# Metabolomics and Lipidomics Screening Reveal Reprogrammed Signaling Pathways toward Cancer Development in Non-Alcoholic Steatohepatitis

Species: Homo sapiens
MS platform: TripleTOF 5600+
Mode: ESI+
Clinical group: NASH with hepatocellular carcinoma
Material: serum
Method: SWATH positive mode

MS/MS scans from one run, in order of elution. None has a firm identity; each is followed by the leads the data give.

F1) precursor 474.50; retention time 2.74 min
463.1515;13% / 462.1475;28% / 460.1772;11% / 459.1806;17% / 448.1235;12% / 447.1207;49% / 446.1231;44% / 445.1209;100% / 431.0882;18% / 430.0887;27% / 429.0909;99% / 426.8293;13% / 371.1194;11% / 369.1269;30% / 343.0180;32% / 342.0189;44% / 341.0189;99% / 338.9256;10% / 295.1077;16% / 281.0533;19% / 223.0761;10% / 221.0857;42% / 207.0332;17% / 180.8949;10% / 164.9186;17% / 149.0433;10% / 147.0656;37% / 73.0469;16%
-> Reads as siloxane background ion. This scan alone may not settle the call.

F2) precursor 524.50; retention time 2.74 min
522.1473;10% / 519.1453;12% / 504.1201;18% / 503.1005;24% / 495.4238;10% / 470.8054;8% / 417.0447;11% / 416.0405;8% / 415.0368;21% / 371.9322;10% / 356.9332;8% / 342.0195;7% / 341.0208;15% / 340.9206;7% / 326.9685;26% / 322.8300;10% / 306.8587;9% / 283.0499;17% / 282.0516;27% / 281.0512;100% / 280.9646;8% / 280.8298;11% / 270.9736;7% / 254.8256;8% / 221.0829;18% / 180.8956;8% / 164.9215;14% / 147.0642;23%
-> Reads as siloxane background ion. This scan alone may not settle the call.

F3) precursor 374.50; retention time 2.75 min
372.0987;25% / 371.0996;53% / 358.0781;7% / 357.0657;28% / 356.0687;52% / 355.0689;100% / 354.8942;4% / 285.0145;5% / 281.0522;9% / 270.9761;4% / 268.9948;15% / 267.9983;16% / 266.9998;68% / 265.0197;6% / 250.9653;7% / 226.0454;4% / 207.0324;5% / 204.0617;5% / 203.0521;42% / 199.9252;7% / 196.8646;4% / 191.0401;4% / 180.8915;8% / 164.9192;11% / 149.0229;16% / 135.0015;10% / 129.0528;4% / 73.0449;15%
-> Reads as siloxane background ion. This scan alone may not settle the call.

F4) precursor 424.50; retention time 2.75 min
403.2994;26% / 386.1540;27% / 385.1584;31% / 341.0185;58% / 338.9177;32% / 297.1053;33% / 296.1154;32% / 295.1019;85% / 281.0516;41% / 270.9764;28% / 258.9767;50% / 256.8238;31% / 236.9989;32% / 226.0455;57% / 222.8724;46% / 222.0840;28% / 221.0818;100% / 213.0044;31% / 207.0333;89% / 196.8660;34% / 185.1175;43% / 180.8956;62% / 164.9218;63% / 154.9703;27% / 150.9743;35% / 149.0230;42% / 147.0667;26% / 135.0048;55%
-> Reads as siloxane background ion. This scan alone may not settle the call.

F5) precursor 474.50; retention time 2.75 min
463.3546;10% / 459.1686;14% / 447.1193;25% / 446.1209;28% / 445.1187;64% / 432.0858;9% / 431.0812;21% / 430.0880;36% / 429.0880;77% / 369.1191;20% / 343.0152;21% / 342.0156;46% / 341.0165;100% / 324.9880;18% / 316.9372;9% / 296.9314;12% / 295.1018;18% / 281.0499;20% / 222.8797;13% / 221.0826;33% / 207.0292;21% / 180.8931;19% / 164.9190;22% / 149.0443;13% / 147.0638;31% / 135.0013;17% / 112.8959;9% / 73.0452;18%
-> Reads as siloxane background ion. This scan alone may not settle the call.

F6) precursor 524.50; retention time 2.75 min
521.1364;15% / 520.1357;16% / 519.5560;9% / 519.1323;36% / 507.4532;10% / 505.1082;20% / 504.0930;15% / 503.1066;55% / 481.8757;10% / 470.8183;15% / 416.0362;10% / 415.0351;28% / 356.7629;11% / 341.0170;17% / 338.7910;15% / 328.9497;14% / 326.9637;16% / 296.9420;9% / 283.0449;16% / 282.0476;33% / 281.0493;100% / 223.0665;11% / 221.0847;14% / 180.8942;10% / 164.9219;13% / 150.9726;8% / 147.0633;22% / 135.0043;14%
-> Reads as siloxane background ion. This scan alone may not settle the call.

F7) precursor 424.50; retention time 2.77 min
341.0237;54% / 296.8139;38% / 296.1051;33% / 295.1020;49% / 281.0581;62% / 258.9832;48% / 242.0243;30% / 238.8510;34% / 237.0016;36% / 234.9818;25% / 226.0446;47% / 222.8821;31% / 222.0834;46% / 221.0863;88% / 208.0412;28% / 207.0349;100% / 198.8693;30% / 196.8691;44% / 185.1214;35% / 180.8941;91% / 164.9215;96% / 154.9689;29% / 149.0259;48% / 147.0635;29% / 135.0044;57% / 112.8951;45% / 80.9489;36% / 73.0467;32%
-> Reads as siloxane background ion. This scan alone may not settle the call.

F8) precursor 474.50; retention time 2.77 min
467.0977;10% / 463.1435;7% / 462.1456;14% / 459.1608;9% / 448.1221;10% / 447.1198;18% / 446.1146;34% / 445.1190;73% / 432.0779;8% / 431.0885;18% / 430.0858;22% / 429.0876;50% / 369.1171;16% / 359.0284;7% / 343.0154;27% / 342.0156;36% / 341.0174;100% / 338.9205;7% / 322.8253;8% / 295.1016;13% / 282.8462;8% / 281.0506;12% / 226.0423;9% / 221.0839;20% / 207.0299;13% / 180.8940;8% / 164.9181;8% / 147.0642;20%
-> Reads as siloxane background ion. This scan alone may not settle the call.

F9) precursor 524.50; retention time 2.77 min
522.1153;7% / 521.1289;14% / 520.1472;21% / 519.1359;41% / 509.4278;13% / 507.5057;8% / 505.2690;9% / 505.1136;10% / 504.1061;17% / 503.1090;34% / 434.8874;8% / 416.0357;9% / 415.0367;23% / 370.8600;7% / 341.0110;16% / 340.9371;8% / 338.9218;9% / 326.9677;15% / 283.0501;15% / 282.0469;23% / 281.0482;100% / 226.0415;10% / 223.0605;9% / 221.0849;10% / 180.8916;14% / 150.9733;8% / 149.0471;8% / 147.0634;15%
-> Reads as siloxane background ion. This scan alone may not settle the call.

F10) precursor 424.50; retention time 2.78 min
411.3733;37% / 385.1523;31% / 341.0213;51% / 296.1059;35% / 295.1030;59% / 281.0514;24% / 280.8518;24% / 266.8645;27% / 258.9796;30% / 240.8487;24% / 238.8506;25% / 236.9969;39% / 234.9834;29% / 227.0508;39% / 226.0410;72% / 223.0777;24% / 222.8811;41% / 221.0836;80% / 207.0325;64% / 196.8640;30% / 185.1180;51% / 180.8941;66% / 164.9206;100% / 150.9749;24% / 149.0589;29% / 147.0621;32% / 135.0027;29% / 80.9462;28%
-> Reads as siloxane background ion. This scan alone may not settle the call.

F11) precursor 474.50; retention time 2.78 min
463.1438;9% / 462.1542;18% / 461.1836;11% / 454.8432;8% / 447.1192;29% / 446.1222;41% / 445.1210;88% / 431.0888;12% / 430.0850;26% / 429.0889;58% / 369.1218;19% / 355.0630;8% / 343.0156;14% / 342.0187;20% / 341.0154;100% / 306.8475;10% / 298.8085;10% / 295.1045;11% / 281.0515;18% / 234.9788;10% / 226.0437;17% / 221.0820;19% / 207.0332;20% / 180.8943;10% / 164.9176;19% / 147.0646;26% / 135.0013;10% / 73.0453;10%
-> Reads as siloxane background ion. This scan alone may not settle the call.

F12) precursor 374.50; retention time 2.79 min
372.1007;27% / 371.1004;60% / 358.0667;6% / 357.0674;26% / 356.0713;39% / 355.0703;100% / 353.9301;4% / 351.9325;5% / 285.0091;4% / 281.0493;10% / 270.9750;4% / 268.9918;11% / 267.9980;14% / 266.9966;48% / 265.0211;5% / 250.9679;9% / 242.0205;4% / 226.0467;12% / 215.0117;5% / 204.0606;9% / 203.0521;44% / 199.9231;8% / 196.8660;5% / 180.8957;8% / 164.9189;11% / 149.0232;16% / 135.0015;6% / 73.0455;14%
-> Reads as siloxane background ion. This scan alone may not settle the call.

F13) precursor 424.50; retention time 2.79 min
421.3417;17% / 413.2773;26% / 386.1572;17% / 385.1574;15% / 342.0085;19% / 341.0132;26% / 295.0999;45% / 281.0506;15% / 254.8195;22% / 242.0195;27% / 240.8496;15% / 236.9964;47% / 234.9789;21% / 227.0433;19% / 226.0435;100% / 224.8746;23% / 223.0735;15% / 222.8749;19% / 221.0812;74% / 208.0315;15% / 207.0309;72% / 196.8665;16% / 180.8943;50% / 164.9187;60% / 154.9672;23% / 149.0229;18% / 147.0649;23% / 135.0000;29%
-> Reads as siloxane background ion. This scan alone may not settle the call.

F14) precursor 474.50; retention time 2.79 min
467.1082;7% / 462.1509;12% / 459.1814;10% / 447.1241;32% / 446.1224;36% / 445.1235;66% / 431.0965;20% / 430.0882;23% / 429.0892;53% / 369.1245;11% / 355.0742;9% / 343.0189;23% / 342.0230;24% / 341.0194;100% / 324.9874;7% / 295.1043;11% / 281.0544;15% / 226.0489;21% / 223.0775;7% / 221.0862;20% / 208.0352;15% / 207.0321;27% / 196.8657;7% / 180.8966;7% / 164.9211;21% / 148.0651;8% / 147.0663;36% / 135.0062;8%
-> Reads as siloxane background ion. This scan alone may not settle the call.

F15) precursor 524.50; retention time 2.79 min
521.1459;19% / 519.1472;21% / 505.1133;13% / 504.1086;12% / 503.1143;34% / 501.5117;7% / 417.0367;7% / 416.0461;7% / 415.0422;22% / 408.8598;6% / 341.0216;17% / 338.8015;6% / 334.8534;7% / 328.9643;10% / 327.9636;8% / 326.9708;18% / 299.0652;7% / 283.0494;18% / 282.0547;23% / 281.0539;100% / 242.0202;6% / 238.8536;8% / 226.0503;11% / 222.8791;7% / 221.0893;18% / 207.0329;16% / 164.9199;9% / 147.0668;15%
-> Reads as siloxane background ion. This scan alone may not settle the call.

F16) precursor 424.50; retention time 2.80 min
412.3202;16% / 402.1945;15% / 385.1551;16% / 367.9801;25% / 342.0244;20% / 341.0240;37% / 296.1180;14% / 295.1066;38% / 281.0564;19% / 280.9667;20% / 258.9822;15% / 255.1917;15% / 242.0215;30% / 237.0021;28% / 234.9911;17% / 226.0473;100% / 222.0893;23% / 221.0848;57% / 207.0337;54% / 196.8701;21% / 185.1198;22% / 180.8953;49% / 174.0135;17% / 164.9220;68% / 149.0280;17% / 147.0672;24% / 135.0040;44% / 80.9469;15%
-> Reads as siloxane background ion. This scan alone may not settle the call.

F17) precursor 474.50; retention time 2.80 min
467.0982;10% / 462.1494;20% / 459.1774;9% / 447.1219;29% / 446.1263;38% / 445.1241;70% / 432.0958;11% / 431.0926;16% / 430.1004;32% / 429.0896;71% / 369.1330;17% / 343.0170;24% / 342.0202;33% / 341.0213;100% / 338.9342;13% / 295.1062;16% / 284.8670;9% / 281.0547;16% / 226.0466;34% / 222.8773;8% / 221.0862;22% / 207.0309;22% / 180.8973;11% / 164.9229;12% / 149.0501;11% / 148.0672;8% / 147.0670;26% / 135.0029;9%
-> Reads as siloxane background ion. This scan alone may not settle the call.

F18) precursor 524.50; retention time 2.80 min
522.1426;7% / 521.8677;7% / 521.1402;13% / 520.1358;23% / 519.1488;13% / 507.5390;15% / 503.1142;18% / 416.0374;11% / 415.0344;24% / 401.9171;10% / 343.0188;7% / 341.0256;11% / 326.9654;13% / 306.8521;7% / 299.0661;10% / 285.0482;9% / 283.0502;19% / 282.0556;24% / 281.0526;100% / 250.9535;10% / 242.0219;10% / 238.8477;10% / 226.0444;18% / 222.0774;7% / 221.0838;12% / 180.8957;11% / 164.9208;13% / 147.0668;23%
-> Reads as siloxane background ion. This scan alone may not settle the call.

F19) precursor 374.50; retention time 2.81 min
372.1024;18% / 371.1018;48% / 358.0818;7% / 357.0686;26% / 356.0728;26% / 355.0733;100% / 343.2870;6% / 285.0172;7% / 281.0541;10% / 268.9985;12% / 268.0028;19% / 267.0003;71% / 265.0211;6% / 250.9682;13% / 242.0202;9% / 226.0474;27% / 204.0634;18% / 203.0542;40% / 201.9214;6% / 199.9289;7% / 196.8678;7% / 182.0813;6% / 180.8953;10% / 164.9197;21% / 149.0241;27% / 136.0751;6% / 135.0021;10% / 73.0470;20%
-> Reads as siloxane background ion. This scan alone may not settle the call.
